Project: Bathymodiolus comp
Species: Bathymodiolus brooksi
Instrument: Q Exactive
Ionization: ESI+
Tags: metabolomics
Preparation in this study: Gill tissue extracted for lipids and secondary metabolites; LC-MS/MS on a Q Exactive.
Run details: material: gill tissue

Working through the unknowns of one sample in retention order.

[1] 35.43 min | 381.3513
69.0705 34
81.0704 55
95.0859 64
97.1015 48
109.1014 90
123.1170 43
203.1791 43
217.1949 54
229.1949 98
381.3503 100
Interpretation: By mass alone: 123.1170 C9H15+, 109.1014 C8H13+, 97.1015 C7H13+, 95.0859 C7H11+, 81.0704 C6H9+, 69.0705 C5H9+.

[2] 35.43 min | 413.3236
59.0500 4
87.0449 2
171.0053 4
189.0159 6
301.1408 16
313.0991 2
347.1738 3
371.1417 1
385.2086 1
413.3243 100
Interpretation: No confident match or formula.

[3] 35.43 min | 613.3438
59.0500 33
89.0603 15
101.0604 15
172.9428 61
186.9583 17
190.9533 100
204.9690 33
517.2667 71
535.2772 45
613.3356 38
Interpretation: By mass alone: 101.0604 C5H9O2+, 89.0603 C4H9O2+. Often a marker: 89.0603 (polyethylene glycol unit); isomers are possible.

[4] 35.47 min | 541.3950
59.0499 100 C3H7O+
95.0861 26 C7H11+
101.0601 21 C5H9O2+
109.1016 37 C8H13+
117.0914 24 C6H13O2+
119.0857 19 C9H11+
173.1326 21 C13H17+
227.1792 37 C17H23+
379.3362 76
443.2652 29
Interpretation: Tentatively PPG (9), CC(O)COC(C)COC(C)COC(C)COC(C)COC(C)COC(C)COC(C)COC(C)CO (C27H56O10, [M+H]+). Likely class: Organooxygen compounds. A better scan would help confirm this. Confidence 0.59.
Candidates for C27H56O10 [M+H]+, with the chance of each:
PPG (9), CC(O)COC(C)COC(C)COC(C)COC(C)COC(C)COC(C)COC(C)COC(C)CO: 0.59
none of these: 0.41

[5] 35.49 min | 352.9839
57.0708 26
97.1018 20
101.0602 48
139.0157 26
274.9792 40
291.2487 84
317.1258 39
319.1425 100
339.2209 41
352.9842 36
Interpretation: By mass alone: 101.0602 C5H9O2+, 97.1018 C7H13+.

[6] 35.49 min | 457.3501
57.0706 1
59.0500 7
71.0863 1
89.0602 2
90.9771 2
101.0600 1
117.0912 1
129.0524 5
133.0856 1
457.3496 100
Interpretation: By mass alone: 117.0912 C6H13O2+, 101.0600 C5H9O2+, 89.0602 C4H9O2+. Often a marker: 89.0602 (polyethylene glycol unit); isomers are possible.

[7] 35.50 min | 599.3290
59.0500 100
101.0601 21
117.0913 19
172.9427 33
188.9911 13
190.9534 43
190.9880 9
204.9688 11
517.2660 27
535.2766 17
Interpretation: By mass alone: 117.0913 C6H13O2+, 101.0601 C5H9O2+.

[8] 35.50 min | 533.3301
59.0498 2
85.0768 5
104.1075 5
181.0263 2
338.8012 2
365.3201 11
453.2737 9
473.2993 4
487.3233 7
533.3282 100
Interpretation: By mass alone: 104.1075 C5H14NO+, 85.0768 C4H9N2+, 59.0498 C3H7O+. Often a marker: 104.1075 (choline); isomers are possible.

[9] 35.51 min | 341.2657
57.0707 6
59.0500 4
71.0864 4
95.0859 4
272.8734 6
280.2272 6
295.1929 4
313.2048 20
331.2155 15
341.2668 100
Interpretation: By mass alone: 95.0859 C7H11+.

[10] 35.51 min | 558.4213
57.0344 9 C3H5O+
59.0499 100 C3H7O+
87.0444 2
89.0602 6 C4H9O2+
99.0808 3
104.1077 2
115.0755 5 C6H11O2+
117.0914 35 C6H13O2+
175.1331 3
499.3162 8
Interpretation: Tentatively PPG (9), CC(O)COC(C)COC(C)COC(C)COC(C)COC(C)COC(C)COC(C)COC(C)CO (C27H56O10, [M+NH4]+). Likely class: Organooxygen compounds. Confidence 0.58.
Candidates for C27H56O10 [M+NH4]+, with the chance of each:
PPG (9), CC(O)COC(C)COC(C)COC(C)COC(C)COC(C)COC(C)COC(C)COC(C)CO: 0.58
none of these: 0.42

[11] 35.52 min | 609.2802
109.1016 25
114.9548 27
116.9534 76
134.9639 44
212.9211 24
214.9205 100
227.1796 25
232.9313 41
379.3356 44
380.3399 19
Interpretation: By mass alone: 109.1016 C8H13+.

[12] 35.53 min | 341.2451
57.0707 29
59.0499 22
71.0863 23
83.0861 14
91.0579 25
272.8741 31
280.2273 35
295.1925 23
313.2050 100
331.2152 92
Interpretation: Tentative composition C21H34NaO2+. This ion alone may not settle the call.

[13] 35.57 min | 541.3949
59.0499 100 C3H7O+
95.0859 16 C7H11+
101.0602 20 C5H9O2+
109.1015 20 C8H13+
117.0913 22 C6H13O2+
119.0858 11 C9H11+
173.1328 11 C13H17+
227.1793 25 C17H23+
379.3359 52
443.2647 19
Interpretation: [M+H]+ of C27H56O10; probably PPG (9), CC(O)COC(C)COC(C)COC(C)COC(C)COC(C)COC(C)COC(C)COC(C)CO or a near isomer. Likely class: Organooxygen compounds. Confidence 0.78.
Candidates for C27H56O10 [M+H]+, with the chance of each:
PPG (9), CC(O)COC(C)COC(C)COC(C)COC(C)COC(C)COC(C)COC(C)COC(C)CO: 0.34
none of these: 0.66

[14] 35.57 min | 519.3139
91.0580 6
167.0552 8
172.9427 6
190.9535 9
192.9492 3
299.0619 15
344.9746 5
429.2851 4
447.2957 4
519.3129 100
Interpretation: Reads as siloxane background ion. A better scan would help confirm this. Confidence 0.93.

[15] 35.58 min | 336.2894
59.0500 72 C3H7O+
81.0706 55 C6H9+
87.0447 47 C4H7O2+
89.0604 58
95.0860 50 C7H11+
121.1015 56 C9H13+
238.2166 100 C15H28NO+ (loss of C6H10O)
274.1937 62
275.1967 64
276.1912 90
Interpretation: Tentative composition C21H38NO2+. Confidence 0.78.

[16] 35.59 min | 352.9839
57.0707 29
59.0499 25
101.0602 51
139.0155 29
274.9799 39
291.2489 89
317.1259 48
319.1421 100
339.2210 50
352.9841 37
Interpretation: By mass alone: 101.0602 C5H9O2+.

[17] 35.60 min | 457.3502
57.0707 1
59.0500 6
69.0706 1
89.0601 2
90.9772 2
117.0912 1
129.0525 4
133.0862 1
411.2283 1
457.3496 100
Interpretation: By mass alone: 133.0862 C6H13O3+, 117.0912 C6H13O2+, 89.0601 C4H9O2+, 69.0706 C5H9+. Often a marker: 133.0862 (polyethylene glycol unit), 89.0601 (polyethylene glycol unit); isomers are possible.

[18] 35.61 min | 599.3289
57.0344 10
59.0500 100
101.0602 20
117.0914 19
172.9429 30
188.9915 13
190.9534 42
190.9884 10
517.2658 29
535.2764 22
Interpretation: By mass alone: 117.0914 C6H13O2+, 101.0602 C5H9O2+.

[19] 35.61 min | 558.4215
57.0342 6 C3H5O+
59.0500 100 C3H7O+
104.1075 10
115.0757 5 C6H11O2+
117.0913 31 C6H13O2+
175.1328 4 C9H19O3+
499.3163 17
500.3182 4
Interpretation: Likely PPG (9), CC(O)COC(C)COC(C)COC(C)COC(C)COC(C)COC(C)COC(C)COC(C)CO (C27H56O10, [M+NH4]+). Confidence 0.89.
Candidates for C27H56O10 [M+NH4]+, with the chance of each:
PPG (9), CC(O)COC(C)COC(C)COC(C)COC(C)COC(C)COC(C)COC(C)COC(C)CO: 0.89
none of these: 0.11

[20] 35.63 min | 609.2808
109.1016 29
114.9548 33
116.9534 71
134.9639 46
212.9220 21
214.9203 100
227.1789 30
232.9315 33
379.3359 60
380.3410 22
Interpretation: By mass alone: 109.1016 C8H13+.

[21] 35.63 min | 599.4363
57.0343 10 C3H5O+
59.0500 100 C3H7O+
101.0602 28 C5H9O2+
117.0913 15 C6H13O2+
172.9429 34
190.9532 48
190.9894 9
204.9701 11
517.2662 23
535.2761 20
Interpretation: [M+H]+ of C30H62O11; a weak lead is CC(O)COC(C)COC(C)COC(C)COC(C)COCC(C)OCC(C)OCC(C)OCC(C)OCC(C)O or something close to it. Confidence 0.52.
Candidates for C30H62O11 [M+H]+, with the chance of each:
PPG (10), CC(O)COC(C)COC(C)COC(C)COC(C)COC(C)COC(C)COC(C)COC(C)COC(C)CO: 0.30
CC(O)COC(C)COC(C)COC(C)COC(C)COCC(C)OCC(C)OCC(C)OCC(C)OCC(C)O: 0.04
none of these: 0.66

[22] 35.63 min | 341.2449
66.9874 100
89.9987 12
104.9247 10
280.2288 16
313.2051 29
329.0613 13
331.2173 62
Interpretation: The ion is C21H34NaO2+. This ion alone may not settle the call.

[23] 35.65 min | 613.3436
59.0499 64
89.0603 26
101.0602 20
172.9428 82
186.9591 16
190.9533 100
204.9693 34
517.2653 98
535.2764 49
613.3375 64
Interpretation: By mass alone: 101.0602 C5H9O2+, 89.0603 C4H9O2+. Often a marker: 89.0603 (polyethylene glycol unit); isomers are possible.

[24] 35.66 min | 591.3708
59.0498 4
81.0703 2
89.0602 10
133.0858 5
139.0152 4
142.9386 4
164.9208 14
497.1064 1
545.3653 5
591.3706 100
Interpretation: By mass alone: 89.0602 C4H9O2+, 81.0703 C6H9+, 59.0498 C3H7O+. Often a marker: 89.0602 (polyethylene glycol unit); isomers are possible.

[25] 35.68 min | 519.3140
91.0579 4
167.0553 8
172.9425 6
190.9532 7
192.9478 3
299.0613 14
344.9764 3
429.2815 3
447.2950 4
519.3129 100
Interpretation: Reads as siloxane background ion. Confidence 0.95.

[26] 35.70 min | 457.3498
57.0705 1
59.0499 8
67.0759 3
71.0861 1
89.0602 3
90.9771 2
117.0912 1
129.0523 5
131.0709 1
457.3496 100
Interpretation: By mass alone: 131.0709 C6H11O3+, 117.0912 C6H13O2+, 89.0602 C4H9O2+, 71.0861 C5H11+, 57.0705 C4H9+. Often a marker: 89.0602 (polyethylene glycol unit); isomers are possible.

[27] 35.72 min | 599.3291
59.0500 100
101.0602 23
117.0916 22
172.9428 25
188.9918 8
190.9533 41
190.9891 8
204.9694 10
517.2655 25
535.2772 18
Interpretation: By mass alone: 117.0916 C6H13O2+, 101.0602 C5H9O2+.

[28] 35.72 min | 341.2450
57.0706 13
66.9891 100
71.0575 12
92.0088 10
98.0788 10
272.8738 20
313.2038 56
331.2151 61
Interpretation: The ion is C21H34NaO2+. This ion alone may not settle the call.

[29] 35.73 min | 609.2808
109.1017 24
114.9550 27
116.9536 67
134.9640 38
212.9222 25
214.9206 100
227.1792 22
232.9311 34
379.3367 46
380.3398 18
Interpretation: By mass alone: 109.1017 C8H13+.

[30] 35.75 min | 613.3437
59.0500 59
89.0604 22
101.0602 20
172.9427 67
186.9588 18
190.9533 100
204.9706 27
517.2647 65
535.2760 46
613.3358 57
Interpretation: By mass alone: 101.0602 C5H9O2+, 89.0604 C4H9O2+. Often a marker: 89.0604 (polyethylene glycol unit); isomers are possible.

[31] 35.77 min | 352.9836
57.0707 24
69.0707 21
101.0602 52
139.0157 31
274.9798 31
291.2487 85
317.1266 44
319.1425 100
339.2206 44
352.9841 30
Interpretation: By mass alone: 101.0602 C5H9O2+.

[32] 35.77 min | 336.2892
59.0499 59 C3H7O+
81.0706 49 C6H9+
87.0445 45 C4H7O2+
121.1015 47 C9H13+
238.2166 100 C15H28NO+ (loss of C6H10O)
239.2194 49
274.1931 75
275.1962 69
276.1910 69
298.8718 44
Interpretation: Tentative composition C21H38NO2+. Confidence 0.78.

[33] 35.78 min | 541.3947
59.0500 100 C3H7O+
95.0860 20 C7H11+
101.0601 19 C5H9O2+
109.1015 26 C8H13+
117.0914 21 C6H13O2+
119.0858 14 C9H11+
173.1326 15 C13H17+
227.1796 29 C17H23+
379.3361 59
443.2652 26
Interpretation: Tentatively PPG (9), CC(O)COC(C)COC(C)COC(C)COC(C)COC(C)COC(C)COC(C)COC(C)CO (C27H56O10, [M+H]+). Likely class: Organooxygen compounds. A better scan would help confirm this. Confidence 0.68.
Candidates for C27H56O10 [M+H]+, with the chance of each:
PPG (9), CC(O)COC(C)COC(C)COC(C)COC(C)COC(C)COC(C)COC(C)COC(C)CO: 0.68
none of these: 0.32

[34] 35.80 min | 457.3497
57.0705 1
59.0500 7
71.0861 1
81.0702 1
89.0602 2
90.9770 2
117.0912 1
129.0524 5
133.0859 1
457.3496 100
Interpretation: By mass alone: 133.0859 C6H13O3+, 117.0912 C6H13O2+, 89.0602 C4H9O2+, 81.0702 C6H9+, 71.0861 C5H11+, 57.0705 C4H9+. Often a marker: 89.0602 (polyethylene glycol unit); isomers are possible.
